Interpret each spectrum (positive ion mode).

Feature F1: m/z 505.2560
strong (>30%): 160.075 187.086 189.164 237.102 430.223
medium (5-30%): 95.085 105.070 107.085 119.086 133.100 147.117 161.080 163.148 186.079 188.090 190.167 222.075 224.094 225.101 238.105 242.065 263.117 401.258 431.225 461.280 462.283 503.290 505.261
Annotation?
Neutral losses: C2H5NO2 to 430.223. By mass alone: 163.148 C12H19+, 147.117 C11H15+, 133.100 C10H13+, 119.086 C9H11+, 107.085 C8H11+, 105.070 C8H9+, 95.085 C7H11+. tR 7.9 min.

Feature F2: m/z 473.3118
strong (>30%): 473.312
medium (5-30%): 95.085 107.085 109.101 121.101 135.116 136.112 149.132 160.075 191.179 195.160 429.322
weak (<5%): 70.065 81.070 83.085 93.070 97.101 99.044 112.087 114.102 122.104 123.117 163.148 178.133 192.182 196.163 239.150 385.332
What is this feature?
Neutral losses: CO2 to 429.322. By mass alone: 149.132 C11H17+, 136.112 C9H14N+, 135.116 C10H15+, 121.101 C9H13+, 109.101 C8H13+, 107.085 C8H11+, 95.085 C7H11+, 93.070 C7H9+. Formula candidates: C26H41N4O4+, score 0.14. tR 7.9 min.

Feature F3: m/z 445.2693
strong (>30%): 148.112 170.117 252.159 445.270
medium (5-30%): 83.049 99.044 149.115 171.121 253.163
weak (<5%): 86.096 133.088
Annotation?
Main product ions: 252.159 C14H22NO3+, 170.117 C9H16NO2+, 148.112 C10H14N+, 99.044 C5H7O2+, 86.096 C5H12N+, 83.049 C5H7O+. Best ion formula, uncertain: C25H37N2O5+. (p = 0.66). tR 7.9 min.

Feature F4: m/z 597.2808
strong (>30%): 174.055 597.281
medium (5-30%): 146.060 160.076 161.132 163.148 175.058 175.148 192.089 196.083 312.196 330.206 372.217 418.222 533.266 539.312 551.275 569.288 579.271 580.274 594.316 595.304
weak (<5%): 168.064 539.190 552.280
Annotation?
Neutral losses: H2O to 579.271, CH2O2 to 551.275. Fragments: 579.271 C33H35N6O4+, 174.055 C10H8NO2+, 163.148 C12H19+. Best ion formula, uncertain: C33H37N6O5+. (p = 0.51). tR 7.9 min.

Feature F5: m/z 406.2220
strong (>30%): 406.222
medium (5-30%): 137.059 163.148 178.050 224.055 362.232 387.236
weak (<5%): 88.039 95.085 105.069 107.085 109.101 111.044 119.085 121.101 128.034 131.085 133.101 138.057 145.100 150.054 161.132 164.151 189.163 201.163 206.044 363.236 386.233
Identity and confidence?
Neutral losses: CO2 to 362.232. Main product ions: 362.232 C21H32NO4+, 163.148 C12H19+, 137.059 C8H9O2+. Likely formula C22H31NO6 ([M+H]+, ion C22H32NO6+). (p = 0.78). tR 8.0 min.

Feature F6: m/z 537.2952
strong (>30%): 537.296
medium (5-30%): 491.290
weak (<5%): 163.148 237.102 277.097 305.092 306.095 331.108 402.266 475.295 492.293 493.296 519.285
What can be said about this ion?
Neutral losses: H2O to 519.285, CH2O2 to 491.290. Peaks explained: 519.285 C31H39N2O5+, 491.290 C30H39N2O4+, 475.295 C30H39N2O3+, 305.092 C18H13N2O3+. Best ion formula, uncertain: C31H41N2O6+. (p = 0.51). tR 8.0 min.

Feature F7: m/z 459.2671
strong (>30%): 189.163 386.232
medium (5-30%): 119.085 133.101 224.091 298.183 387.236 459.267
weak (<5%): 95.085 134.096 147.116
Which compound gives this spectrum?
By mass alone: 133.101 C10H13+, 119.085 C9H11+. tR 8.0 min.

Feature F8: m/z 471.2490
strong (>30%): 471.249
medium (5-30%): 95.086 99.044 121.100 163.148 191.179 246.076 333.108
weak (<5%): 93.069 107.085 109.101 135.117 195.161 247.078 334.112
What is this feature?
By mass alone: 163.148 C12H19+, 135.117 C10H15+, 121.100 C9H13+, 109.101 C8H13+, 107.085 C8H11+, 95.086 C7H11+, 93.069 C7H9+. Formula candidates: C26H35N2O6+, score 0.30. tR 8.1 min.

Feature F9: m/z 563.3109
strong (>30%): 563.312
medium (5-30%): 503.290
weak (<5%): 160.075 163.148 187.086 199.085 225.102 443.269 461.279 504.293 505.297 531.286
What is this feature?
Neutral losses: C2H4O2 to 503.290. By mass alone: 163.148 C12H19+. tR 8.1 min.

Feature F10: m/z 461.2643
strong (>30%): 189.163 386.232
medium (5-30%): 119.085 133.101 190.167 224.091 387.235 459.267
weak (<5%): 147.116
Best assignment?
Best ion formula, uncertain: C28H38NaO4+. Another ion of the same compound would help confirm this. Much of the strong signal is not assigned to this ion. tR 8.1 min.

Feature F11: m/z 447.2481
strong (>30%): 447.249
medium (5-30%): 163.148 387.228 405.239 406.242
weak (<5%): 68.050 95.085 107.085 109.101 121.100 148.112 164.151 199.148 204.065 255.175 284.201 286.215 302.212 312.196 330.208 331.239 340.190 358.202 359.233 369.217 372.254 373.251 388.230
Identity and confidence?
By mass alone: 163.148 C12H19+, 148.112 C10H14N+, 121.100 C9H13+, 109.101 C8H13+, 107.085 C8H11+, 95.085 C7H11+, 68.050 C4H6N+. Formula candidates: C24H35N2O6+, score 0.83. The first would be C24H34N2O6 as [M+H]+. tR 8.2 min.

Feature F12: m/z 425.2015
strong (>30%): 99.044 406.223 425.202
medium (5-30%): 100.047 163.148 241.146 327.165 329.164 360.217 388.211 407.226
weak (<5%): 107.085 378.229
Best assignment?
By mass alone: 163.148 C12H19+, 99.044 C5H7O2+. tR 8.2 min.

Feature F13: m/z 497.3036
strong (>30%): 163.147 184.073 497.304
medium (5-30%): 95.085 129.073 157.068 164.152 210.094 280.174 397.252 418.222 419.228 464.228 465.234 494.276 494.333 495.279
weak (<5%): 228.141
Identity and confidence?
By mass alone: 163.147 C12H19+, 95.085 C7H11+. tR 8.3 min.

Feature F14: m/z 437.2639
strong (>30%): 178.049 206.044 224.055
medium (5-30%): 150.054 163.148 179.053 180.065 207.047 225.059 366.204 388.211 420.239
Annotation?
Fragments: 224.055 C10H10NO5+, 206.044 C10H8NO4+, 178.049 C9H8NO3+. Best ion formula, uncertain: C23H37N2O6+. (p = 0.70). tR 8.3 min.

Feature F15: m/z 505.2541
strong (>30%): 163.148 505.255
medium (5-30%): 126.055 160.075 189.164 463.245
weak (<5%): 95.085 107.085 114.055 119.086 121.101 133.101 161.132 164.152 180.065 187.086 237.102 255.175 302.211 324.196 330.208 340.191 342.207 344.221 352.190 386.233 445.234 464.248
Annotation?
Neutral losses: C2H4O2 to 445.234. By mass alone: 163.148 C12H19+, 161.132 C12H17+, 126.055 C6H8NO2+, 121.101 C9H13+, 119.086 C9H11+, 114.055 C5H8NO2+, 107.085 C8H11+, 95.085 C7H11+. tR 8.4 min.

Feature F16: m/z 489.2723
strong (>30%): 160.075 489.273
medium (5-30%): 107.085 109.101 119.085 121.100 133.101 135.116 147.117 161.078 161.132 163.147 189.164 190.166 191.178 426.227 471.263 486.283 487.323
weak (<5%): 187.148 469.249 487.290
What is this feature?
By mass alone: 163.147 C12H19+, 161.132 C12H17+, 135.116 C10H15+, 133.101 C10H13+, 121.100 C9H13+, 119.085 C9H11+, 109.101 C8H13+, 107.085 C8H11+. Formula candidates: C30H37N2O4+, score 0.21. tR 8.4 min.

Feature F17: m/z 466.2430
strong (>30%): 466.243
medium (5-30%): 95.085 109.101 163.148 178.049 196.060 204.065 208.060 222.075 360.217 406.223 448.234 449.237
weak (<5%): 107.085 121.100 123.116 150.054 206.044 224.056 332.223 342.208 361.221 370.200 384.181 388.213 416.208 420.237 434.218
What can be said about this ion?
Neutral losses: CH4O to 434.218, C2H4O2 to 406.223. Peaks explained: 448.234 C24H34NO7+, 360.217 C21H30NO4+, 222.075 C11H12NO4+, 204.065 C11H10NO3+, 178.049 C9H8NO3+, 163.148 C12H19+. Best ion formula, uncertain: C24H36NO8+. (p = 0.76). tR 8.4 min.

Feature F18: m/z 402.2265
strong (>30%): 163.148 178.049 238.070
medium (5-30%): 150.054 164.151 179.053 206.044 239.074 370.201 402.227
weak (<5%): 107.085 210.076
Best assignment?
Neutral losses: CH4O to 370.201. Fragment formulas: 238.070 C11H12NO5+, 178.049 C9H8NO3+. Likely formula C23H31NO5 ([M+H]+, ion C23H32NO5+). (p = 0.88). tR 8.5 min.

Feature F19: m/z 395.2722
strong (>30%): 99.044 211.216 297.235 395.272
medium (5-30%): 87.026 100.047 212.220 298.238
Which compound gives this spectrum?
Formula candidates: C22H39N2O2S+, score 0.56. The first would be C22H38N2O2S as [M+H]+. If C22H39N2O2S+: main product ions: 297.235 C17H33N2S+, 211.216 C13H27N2+, 99.044 C5H7O2+, 87.026 C4H7S+. tR 8.5 min.

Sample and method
Species: Dendrilla (sponge)
Study design: Marine sponges of many genera from several tropical locations were profiled by LC-MS/MS to study bromotyrosine alkaloids and their link to the microbiome. The design is observational, comparing sponge genera, with technical replicate injections per specimen.
This injection: extract: dichloromethane-methanol (1:1); method: C18 reversed phase, positive ESI, Bruker ImpactII Qq-TOF; setting: Solomon Islands; material: frozen sponge tissue
Project: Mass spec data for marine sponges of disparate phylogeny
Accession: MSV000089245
